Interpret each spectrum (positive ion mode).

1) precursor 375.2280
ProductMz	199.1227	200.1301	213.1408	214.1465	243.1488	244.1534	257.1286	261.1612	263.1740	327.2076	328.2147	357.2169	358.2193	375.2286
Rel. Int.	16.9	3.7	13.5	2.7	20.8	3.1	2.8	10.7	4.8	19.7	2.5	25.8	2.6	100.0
Precursor loses H2O to 357.2169. Ranked ion formulas (unconfirmed): C21H31N2O4+ (score 0.89, explains 65%); C17H37NaO5P+ (score 0.11, explains 63%). If right, neutral C21H30N2O4, [M+H]+. Assuming C21H31N2O4+: peaks explained: 357.2169 C21H29N2O3+, 327.2076 C20H27N2O2+, 261.1612 C15H21N2O2+, 257.1286 C15H17N2O2+, 243.1488 C15H19N2O+, 199.1227 C13H15N2+. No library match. Retention 4.7 min.

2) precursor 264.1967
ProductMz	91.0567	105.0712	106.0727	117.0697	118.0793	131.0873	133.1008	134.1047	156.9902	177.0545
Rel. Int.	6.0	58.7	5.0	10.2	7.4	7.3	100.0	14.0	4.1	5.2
Small ions: 133.1008 C10H13+, 117.0697 C9H9+. No confident formula. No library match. Retention 4.7 min.

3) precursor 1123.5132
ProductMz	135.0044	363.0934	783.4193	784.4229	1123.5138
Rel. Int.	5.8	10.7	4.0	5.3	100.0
Ion C50H84NaO26+, likely [M+Na]+ of C50H84O26; structure open. A better scan would help confirm this. Confidence 0.74. Retention 4.8 min.
Ranked candidates for C50H84O26 [M+Na]+: Capsianoside III, C=CC(C)(CCC=C(C)CCC=C(C)CCC=C(C)COC1OC(CO)C(O)C(O)C1OC1OC(COC2OC(C)C(O)C(O)C2O)C(O)C(O)C1O)OC1OC(CO)C(O)C(O)C1OC1OC(CO)C(O)C(O)C1O, p=20% | C=CC(C)(CCC=C(C)CCC=C(C)CCC=C(C)COC1OC(COC2OC(C)C(O)C(O)C2O)C(O)C(O)C1OC1OC(CO)C(O)C(O)C1O)OC1OC(CO)C(O)C(O)C1OC1OC(CO)C(O)C(O)C1O, p=12% | C=CC(C)(CCC=C(C)CCC=C(C)C(O)CC=C(C)COC1OC(COC2OC(C)C(O)C(O)C2O)C(OC2OC(C)C(O)C(O)C2O)C(O)C1O)OC1OC(CO)C(O)C(O)C1OC1OC(CO)C(O)C(O)C1O, p=11% | C=CC(C)(CCC=C(C)CCC=C(C)CCC=C(C)COC1OC(COC2OC(C)C(O)C(O)C2O)C(O)C(O)C1OC1OC(CO)C(O)C(O)C1O)OC1OC(CO)C(OC2OC(CO)C(O)C(O)C2O)C(O)C1O, p=3% | not listed, p=54%
Assigned peaks: 1123.5138 precursor | 783.4193 C40H63O15+ | 363.0934 C14H19O11+

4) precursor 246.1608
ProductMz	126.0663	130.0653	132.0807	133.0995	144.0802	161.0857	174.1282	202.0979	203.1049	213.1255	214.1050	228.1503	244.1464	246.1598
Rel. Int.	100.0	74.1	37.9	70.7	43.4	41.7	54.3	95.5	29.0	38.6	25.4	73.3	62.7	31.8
Best ion formula, uncertain: C14H20N3O+. Confidence 0.54. Retention 5.0 min.
Assigned peaks: 246.1598 precursor | 228.1503 C14H18N3+ | 203.1049 C11H13N3O+• | 202.0979 C11H12N3O+ | 174.1282 C12H16N+ | 144.0802 C10H10N+ | 132.0807 C9H10N+ | 130.0653 C9H8N+ | 126.0663 C5H8N3O+

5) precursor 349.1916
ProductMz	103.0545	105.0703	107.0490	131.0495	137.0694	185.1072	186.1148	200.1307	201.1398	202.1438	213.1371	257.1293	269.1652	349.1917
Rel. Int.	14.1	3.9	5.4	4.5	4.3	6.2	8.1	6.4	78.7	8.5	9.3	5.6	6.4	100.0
Best ion formula, uncertain: C22H25N2O2+. Confidence 0.70. Retention 5.1 min.
Assigned peaks: 349.1917 precursor | 269.1652 C17H21N2O+ | 257.1293 C15H17N2O2+ | 201.1398 C13H17N2+ | 186.1148 C12H14N2+• | 185.1072 C12H13N2+ | 131.0495 C9H7O+ | 107.0490 C7H7O+ | 105.0703 C8H9+ | 103.0545 C8H7+

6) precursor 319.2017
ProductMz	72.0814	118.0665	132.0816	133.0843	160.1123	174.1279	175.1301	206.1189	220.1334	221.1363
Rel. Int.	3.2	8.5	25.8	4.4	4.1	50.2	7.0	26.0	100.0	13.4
Best ion formula, uncertain: C18H27N2O3+. Confidence 0.54. Retention 5.3 min.
Assigned peaks: 220.1334 C13H18NO2+ | 206.1189 C12H16NO2+ | 174.1279 C12H16N+ | 160.1123 C11H14N+ | 132.0816 C9H10N+

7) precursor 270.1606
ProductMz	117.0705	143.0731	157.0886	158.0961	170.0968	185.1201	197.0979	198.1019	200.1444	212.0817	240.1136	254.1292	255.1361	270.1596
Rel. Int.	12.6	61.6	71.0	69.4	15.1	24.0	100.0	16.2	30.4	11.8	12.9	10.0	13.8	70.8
Small ions: 170.0968 C12H12N+, 117.0705 C9H9+. No confident formula. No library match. Retention 5.3 min.

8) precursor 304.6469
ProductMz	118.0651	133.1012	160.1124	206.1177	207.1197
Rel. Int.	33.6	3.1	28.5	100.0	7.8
No confident formula. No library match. Retention 5.4 min.

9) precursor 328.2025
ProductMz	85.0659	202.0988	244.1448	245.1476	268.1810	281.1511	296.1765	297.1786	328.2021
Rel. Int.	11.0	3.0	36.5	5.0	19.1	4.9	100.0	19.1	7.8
Best ion formula, uncertain: C19H26N3O2+. Confidence 0.87. Retention 5.5 min.
Assigned peaks: 328.2021 precursor | 296.1765 C18H22N3O+ | 268.1810 C17H22N3+ | 244.1448 C14H18N3O+ | 85.0659 C5H9O+

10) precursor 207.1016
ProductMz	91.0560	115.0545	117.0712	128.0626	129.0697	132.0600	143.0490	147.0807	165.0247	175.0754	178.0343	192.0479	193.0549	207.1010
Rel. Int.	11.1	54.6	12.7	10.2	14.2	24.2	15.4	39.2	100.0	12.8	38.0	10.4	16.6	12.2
Ion formula C12H15O3+; adduct and structure open. A better scan would help confirm this. Some main peaks are unassigned, so the spectrum may be mixed. Retention 5.8 min.

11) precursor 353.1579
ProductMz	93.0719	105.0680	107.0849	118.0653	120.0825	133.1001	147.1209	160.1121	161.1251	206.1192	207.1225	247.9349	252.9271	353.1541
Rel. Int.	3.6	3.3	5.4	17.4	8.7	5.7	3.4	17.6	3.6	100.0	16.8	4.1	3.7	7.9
Small ions: 160.1121 C11H14N+, 118.0653 C8H8N+. No confident formula. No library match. Retention 5.8 min.

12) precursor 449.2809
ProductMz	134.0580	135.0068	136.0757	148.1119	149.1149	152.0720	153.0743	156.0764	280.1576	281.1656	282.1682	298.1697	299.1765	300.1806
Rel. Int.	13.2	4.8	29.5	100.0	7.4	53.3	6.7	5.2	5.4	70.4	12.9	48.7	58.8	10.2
Best ion formula, uncertain: C28H37N2O3+. Confidence 0.76. Retention 6.0 min.
Assigned peaks: 299.1765 C18H23N2O2+ | 281.1656 C18H21N2O+ | 148.1119 C10H14N+ | 136.0757 C8H10NO+

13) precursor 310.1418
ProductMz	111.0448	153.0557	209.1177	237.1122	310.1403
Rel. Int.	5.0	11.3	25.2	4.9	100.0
Best ion formula, uncertain: C17H21NNaO3+. A better scan would help confirm this. Confidence 0.70. Retention 6.1 min.
Assigned peaks: 310.1403 precursor | 237.1122 C14H16NNaO+• | 209.1177 C12H17O3+ | 153.0557 C8H9O3+ | 111.0448 C6H7O2+

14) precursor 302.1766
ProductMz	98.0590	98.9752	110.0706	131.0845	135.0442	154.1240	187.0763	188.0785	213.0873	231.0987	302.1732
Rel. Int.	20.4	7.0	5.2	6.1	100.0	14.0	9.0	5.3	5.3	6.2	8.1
Ranked ion formulas (unconfirmed): C18H24NO3+ (score 0.25, explains 36%). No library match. Retention 6.3 min.

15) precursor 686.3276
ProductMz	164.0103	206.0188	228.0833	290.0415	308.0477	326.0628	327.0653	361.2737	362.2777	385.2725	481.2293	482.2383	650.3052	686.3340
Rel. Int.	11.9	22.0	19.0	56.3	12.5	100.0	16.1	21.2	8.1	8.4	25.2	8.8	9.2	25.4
Ion C31H54NNaO12P+, likely [M+Na]+ of C31H54NO12P; structure open. This ion alone may not settle the call. Confidence 0.84. Retention 6.6 min.
Assigned peaks: 686.3340 precursor | 361.2737 C23H37O3+ | 326.0628 C8H18NNaO9P+ | 290.0415 C8H14NNaO7P+ | 206.0188 C4H10NNaO5P+

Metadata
Source given for the study: food metagenome
Acquired on: maXis
Extract: ethanol
Method: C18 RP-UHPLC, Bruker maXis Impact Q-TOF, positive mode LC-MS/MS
Material: food and beverage
Data set: Global Foodomics dataset 3500
Accession: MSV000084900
